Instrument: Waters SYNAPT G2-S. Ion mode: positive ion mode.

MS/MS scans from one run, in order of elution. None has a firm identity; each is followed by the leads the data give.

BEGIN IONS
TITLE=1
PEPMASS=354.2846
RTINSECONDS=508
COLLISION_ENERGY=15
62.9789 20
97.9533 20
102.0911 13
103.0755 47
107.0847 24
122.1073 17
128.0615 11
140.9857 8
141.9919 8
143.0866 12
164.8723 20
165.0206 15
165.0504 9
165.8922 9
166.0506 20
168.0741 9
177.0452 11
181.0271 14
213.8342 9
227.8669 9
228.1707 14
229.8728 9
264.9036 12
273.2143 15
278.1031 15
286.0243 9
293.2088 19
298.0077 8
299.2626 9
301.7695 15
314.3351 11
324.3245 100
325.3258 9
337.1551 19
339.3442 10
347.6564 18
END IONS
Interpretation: Composition C17H40NO6+; not identified further. This scan alone may not settle the call. Much of the strong signal is not assigned to this ion.

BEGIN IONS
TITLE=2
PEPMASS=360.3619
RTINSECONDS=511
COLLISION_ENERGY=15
50.9349 8
91.0532 13 C7H7+
100.9455 9
104.0610 5
110.9741 5
117.0715 8
119.0867 100 C9H11+
119.1554 11
124.1128 6 C8H14N+
125.9767 14
128.0618 6
128.9856 12
131.0565 5
131.0675 6
133.0847 18
141.0030 6
141.0714 6
143.0634 6
145.1000 5
148.9935 10
169.0306 5
169.1039 5
180.1382 6
194.0735 5
224.1161 6
240.2670 8
242.2877 10
278.7841 7
319.0180 5
319.1275 7
340.0385 6
341.3673 7
346.4169 6
354.3250 10
360.3612 34 C25H46N+ precursor
360.3667 15 C25H46N+ precursor
END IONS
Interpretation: Best ion formula, uncertain: C25H46N+.

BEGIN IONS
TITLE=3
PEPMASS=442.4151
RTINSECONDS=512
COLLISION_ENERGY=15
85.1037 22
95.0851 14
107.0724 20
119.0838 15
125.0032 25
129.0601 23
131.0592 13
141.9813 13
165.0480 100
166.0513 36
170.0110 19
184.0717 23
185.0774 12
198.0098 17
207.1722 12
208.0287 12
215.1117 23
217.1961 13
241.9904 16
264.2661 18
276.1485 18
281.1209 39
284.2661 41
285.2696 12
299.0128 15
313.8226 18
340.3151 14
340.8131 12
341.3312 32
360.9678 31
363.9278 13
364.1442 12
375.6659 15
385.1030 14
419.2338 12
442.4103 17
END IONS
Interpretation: Best ion formula, uncertain: C27H54NO3+. What was isolated is the M+2 isotope of that ion.

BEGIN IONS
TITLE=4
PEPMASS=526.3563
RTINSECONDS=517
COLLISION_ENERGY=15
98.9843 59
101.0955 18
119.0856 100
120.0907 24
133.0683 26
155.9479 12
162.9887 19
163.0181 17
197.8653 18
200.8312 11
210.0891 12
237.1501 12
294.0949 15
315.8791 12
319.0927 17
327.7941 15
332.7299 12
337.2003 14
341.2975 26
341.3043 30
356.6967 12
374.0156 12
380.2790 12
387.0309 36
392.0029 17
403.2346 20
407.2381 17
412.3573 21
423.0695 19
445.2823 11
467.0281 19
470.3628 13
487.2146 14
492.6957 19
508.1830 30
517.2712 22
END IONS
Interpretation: Unknown.

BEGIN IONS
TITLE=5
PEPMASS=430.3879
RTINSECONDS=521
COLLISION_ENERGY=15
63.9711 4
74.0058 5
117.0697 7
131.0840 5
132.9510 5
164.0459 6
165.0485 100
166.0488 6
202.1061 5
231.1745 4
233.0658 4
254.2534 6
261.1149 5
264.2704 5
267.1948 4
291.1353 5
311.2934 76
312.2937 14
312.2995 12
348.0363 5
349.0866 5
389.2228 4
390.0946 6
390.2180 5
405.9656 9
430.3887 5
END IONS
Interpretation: Best ion formula, uncertain: C25H52NO4+. This spectrum alone may not be enough to confirm it. Much of the strong signal is not assigned to this ion.

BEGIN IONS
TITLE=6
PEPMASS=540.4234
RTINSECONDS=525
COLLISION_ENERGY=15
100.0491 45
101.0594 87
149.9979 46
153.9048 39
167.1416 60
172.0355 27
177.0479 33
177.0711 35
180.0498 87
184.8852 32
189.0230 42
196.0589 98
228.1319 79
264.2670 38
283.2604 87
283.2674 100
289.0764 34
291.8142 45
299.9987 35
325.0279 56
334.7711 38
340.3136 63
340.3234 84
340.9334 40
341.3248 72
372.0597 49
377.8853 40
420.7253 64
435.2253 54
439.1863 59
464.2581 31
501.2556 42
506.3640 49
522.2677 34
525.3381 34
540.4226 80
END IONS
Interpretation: Composition C31H58NO6+; not identified further. This scan alone may not settle the call. Much of the strong signal is not assigned to this ion.

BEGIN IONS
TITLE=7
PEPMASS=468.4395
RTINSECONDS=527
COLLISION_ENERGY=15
102.0917 6 C5H12NO+
311.2934 78 C20H39O2+
312.2970 19
328.3206 11 C20H42NO2+
368.3511 93 C23H46NO2+
369.3545 25
370.3573 6
468.4389 100 C29H58NO3+ precursor
END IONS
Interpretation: [M+H]+ of C29H57NO3; a weak lead is CCCCCCCCCCCCCCCCCC(=O)OCCN1C(C)(C)CC(O)CC1(C)C or something close to it. Class: Fatty Acyls.
Candidates for C29H57NO3 [M+H]+, with the chance of each: CCCCCCCCCCCCCCCCCC(=O)OCCN1C(C)(C)CC(O)CC1(C)C, p=0.63 | none of these, p=0.37

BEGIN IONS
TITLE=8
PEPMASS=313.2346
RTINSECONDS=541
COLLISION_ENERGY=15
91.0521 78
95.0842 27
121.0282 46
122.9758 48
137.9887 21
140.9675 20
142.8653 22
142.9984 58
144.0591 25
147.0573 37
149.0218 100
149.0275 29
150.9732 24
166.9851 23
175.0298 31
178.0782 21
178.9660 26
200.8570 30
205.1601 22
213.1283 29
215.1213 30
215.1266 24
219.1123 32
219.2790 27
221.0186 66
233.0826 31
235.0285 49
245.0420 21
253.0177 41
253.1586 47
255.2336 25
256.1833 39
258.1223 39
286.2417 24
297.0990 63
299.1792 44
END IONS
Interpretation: Unassigned.

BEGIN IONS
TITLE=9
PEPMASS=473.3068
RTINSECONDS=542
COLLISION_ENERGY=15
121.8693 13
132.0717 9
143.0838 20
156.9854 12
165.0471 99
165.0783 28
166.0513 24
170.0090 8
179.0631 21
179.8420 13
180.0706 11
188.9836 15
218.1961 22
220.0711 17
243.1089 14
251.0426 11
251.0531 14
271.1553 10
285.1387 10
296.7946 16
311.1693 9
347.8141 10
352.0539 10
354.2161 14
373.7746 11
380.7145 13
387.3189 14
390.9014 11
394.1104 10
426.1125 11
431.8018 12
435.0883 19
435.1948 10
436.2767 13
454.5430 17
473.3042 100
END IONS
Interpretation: Not annotated.

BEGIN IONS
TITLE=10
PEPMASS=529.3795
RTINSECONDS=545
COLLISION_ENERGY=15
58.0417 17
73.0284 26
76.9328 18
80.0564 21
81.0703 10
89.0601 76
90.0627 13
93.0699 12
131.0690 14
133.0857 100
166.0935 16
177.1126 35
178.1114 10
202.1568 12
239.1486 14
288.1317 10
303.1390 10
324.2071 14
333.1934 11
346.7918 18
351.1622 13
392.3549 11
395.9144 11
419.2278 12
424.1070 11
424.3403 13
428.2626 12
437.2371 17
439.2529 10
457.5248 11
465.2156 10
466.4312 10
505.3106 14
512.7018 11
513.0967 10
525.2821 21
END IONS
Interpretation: Unknown.

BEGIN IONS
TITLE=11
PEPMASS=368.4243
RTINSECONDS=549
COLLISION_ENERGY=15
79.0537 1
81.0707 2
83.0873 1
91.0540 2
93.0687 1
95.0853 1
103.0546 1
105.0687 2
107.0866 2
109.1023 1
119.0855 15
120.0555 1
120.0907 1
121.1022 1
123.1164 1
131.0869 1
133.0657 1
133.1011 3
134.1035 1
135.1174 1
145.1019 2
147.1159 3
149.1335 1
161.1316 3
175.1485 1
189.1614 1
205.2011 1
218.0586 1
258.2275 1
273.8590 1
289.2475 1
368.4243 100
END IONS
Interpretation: Best ion formula, uncertain: C25H54N+.

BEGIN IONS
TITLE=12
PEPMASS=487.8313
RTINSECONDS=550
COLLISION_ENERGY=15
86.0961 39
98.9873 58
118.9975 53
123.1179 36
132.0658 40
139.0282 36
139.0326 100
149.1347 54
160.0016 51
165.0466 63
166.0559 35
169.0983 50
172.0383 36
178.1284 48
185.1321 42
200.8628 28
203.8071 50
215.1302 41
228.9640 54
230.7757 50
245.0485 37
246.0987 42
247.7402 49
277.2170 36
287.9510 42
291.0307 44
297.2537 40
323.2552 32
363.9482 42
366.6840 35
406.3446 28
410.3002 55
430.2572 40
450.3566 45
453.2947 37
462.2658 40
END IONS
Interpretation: Not annotated.

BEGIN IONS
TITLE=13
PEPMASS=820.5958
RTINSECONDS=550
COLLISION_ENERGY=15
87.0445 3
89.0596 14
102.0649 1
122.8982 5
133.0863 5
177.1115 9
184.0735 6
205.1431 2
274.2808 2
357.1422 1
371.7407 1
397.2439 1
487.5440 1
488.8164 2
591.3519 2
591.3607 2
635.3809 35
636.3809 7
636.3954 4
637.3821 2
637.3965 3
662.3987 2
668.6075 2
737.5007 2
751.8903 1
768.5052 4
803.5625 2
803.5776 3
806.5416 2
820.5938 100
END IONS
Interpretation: Best ion formula, uncertain: C40H86NO15+. This spectrum alone may not be enough to confirm it.

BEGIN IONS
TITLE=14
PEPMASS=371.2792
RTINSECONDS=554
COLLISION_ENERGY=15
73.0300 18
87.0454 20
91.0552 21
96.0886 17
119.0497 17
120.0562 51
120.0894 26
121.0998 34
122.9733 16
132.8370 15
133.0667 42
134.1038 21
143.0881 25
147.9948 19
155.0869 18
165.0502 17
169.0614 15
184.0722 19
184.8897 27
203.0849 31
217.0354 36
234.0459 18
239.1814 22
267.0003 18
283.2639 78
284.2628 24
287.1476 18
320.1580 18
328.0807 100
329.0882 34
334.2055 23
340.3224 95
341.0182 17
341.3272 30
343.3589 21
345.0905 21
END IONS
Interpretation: No annotation.

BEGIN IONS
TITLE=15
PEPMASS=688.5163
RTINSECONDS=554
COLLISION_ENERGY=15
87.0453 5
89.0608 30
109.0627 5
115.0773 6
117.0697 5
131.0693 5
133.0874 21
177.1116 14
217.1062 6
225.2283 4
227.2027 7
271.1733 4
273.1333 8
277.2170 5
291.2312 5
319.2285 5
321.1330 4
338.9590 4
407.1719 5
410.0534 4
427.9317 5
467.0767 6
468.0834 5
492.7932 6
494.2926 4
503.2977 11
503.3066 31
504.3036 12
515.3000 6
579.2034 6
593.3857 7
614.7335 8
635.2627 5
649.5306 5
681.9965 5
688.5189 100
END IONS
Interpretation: Best ion formula, uncertain: C34H74NO12+. This spectrum alone may not be enough to confirm it.

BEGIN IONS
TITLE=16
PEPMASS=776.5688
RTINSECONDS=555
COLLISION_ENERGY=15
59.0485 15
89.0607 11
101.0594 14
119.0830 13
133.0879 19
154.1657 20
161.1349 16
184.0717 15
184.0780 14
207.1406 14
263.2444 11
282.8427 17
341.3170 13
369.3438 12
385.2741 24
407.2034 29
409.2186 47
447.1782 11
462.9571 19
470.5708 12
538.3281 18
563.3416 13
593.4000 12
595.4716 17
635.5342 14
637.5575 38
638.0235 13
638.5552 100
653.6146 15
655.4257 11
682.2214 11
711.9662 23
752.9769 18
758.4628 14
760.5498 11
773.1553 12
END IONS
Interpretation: No annotation.
